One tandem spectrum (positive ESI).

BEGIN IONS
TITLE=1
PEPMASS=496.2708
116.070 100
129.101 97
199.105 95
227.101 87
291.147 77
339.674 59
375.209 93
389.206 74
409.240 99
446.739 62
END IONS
No confident formula. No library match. tR 201 s.

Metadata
Source given for the study: food metagenome
Mass spectrometer: maXis
This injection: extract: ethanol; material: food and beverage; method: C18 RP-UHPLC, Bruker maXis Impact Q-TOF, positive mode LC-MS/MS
Title: Global Foodomics dataset 3500
